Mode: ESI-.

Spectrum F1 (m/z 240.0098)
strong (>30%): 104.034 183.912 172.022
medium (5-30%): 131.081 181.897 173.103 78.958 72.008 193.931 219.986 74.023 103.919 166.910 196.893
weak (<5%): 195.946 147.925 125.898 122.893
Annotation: Reads as inorganic or metal-containing ion. Confidence 0.65. Eluted at 76 s. Energy setting: 40.

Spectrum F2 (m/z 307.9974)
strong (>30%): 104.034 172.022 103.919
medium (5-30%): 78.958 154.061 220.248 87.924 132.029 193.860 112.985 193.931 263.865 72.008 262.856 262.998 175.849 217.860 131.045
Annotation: No annotation. The spectrum may be mixed. Eluted at 76 s. Energy setting: 40.

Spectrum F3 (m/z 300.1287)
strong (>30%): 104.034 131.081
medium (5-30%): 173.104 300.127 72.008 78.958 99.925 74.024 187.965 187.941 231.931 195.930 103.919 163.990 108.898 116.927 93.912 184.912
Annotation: Not annotated. Eluted at 76 s. Energy setting: 40.

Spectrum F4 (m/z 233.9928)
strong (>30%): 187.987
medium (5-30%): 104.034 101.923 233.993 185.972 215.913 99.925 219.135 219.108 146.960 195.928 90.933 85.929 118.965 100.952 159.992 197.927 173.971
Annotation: Tentative composition C3H10NO7P2-. Confidence 0.67. The spectrum may be mixed. Eluted at 76 s. Energy setting: 40.
Fragment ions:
m/z 104.034 C3H6NO3-
m/z 146.960 H5O5P2- (loss of C3H5NO2)
m/z 159.992 CH8NO4P2- (loss of C2H2O3)
m/z 173.971 CH6NO5P2- (loss of C2H4O2)
m/z 185.972 C2H6NO5P2- (loss of CH4O2)
m/z 187.987 C2H8NO5P2- (loss of CH2O2)
m/z 233.993 precursor

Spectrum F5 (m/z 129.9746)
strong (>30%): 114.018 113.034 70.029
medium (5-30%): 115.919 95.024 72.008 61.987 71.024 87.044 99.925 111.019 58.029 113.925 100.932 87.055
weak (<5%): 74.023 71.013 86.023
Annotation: Reads as inorganic or metal-containing ion. This scan alone may not settle the call. Confidence 0.77. The spectrum may be mixed. Eluted at 77 s. Energy setting: 40.

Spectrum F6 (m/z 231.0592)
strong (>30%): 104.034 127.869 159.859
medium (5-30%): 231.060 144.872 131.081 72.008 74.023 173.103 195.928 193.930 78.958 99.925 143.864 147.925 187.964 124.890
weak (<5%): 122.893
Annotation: No annotation. Eluted at 77 s. Energy setting: 40.

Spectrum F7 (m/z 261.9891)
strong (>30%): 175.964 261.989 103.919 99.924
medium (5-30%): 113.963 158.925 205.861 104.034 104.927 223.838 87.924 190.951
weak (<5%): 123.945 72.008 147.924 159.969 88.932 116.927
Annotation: Reads as inorganic or metal-containing ion. Confidence 0.80. Eluted at 77 s. Energy setting: 40.

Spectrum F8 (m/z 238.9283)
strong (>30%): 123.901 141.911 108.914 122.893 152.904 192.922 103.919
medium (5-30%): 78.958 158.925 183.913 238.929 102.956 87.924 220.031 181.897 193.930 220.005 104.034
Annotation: Reads as inorganic or metal-containing ion. Confidence 0.80. Eluted at 77 s. Energy setting: 40.

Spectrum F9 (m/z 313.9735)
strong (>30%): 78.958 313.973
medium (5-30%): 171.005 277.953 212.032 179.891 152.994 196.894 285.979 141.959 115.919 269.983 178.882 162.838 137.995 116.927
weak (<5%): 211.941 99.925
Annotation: Reads as inorganic or metal-containing ion. Confidence 0.80. Eluted at 77 s. Energy setting: 40.

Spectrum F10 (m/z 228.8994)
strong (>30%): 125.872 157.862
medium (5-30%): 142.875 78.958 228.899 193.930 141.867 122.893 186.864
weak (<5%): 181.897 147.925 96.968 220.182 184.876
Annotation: Reads as inorganic or metal-containing ion. Confidence 0.65. Eluted at 78 s. Energy setting: 40.

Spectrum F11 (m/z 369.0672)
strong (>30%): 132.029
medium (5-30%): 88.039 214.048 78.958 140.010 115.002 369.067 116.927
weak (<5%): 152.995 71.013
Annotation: Not annotated. Eluted at 78 s. Energy setting: 40.

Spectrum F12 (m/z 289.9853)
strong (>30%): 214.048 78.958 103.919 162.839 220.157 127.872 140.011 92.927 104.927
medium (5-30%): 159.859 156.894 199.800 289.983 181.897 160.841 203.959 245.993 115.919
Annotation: Reads as inorganic or metal-containing ion. Confidence 0.65. The spectrum may be mixed. Eluted at 78 s. Energy setting: 40.

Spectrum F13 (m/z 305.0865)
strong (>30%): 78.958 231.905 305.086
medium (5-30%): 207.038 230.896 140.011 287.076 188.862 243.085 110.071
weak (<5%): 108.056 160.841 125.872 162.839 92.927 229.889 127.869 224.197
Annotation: Ion formula C11H14N4NaO5-; adduct and structure open. Another ion of the same compound would help confirm this. Some main peaks are unassigned, so the spectrum may be mixed. The spectrum may be mixed. Eluted at 78 s. Energy setting: 40.

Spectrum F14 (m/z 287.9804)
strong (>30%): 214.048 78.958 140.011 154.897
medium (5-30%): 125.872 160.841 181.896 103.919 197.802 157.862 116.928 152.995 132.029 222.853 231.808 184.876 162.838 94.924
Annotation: Reads as inorganic or metal-containing ion. Confidence 0.65. Eluted at 79 s. Energy setting: 40.

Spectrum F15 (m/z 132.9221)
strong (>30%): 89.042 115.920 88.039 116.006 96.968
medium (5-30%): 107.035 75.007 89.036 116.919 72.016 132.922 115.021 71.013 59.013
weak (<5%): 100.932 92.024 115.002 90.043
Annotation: No annotation. The spectrum may be mixed. Eluted at 79 s. Energy setting: 40.

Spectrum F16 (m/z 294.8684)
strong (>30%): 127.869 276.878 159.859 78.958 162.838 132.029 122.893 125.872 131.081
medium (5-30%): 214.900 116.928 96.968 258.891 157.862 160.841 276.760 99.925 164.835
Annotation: Reads as inorganic or metal-containing ion. Confidence 0.65. Eluted at 79 s. Energy setting: 40.

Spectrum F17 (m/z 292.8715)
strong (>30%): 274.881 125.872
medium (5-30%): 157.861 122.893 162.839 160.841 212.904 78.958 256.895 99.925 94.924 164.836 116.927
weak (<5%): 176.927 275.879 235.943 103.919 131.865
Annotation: Reads as inorganic or metal-containing ion. Confidence 0.65. Eluted at 79 s. Energy setting: 40.

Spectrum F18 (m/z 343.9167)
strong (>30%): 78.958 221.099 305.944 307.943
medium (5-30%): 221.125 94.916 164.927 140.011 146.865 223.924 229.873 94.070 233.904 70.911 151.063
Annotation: Reads as inorganic or metal-containing ion. Confidence 0.65. Eluted at 80 s. Energy setting: 40.

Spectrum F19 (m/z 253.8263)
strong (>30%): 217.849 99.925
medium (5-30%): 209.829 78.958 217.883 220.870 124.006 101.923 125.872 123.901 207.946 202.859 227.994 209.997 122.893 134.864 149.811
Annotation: Reads as inorganic or metal-containing ion. Confidence 0.65. The spectrum may be mixed. Eluted at 80 s. Energy setting: 40.

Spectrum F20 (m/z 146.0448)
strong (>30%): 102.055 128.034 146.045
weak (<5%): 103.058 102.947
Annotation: Tentative composition C5H8NO4-. The call may need more than this one scan. Confidence 0.57. Eluted at 80 s. Energy setting: 40.
Fragment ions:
m/z 102.055 C4H8NO2- (loss of CO2)
m/z 128.034 C5H6NO3- (loss of H2O)
m/z 146.045 precursor

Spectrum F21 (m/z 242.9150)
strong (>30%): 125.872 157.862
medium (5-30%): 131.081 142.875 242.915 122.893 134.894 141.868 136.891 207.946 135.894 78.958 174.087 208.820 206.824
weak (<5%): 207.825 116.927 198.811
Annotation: Reads as inorganic or metal-containing ion. Confidence 0.65. Eluted at 80 s. Energy setting: 40.

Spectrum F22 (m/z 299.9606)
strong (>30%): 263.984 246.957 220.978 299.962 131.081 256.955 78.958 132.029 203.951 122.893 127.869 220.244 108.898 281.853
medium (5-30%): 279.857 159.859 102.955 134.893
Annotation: Reads as inorganic or metal-containing ion. Confidence 0.65. The spectrum may be mixed. Eluted at 80 s. Energy setting: 40.

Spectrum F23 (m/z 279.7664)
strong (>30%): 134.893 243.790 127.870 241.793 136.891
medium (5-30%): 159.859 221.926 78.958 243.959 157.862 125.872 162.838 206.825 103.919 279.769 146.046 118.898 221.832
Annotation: Reads as inorganic or metal-containing ion. Confidence 0.65. Eluted at 80 s. Energy setting: 40.

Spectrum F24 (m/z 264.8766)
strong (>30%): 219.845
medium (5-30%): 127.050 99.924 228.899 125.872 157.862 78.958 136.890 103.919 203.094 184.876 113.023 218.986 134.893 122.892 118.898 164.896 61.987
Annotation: Reads as inorganic or metal-containing ion. Confidence 0.65. The spectrum may be mixed. Eluted at 80 s. Energy setting: 40.

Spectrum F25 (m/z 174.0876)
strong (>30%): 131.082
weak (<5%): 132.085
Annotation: [M-H]- of C6H13N3O3, probably Citrulline, NC(=O)NCCCC(N)C(=O)O. Class: Carboxylic acids and derivatives. Confidence 0.75. Eluted at 80 s. Energy setting: 40.
Fragment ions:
m/z 131.082 C5H11N2O2- (loss of HNCO)
Structure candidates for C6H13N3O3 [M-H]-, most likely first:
Citrulline, NC(=O)NCCCC(N)C(=O)O, p=0.75
other, p=0.25

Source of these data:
Species: Edwardsiella tarda
Acquired on: Agilent 6470A
Time: 5 h
Treatment: control (no arginine)
Material: Bacterial cells
Strain: ATCC 15947
Medium: M9 minimal medium
Run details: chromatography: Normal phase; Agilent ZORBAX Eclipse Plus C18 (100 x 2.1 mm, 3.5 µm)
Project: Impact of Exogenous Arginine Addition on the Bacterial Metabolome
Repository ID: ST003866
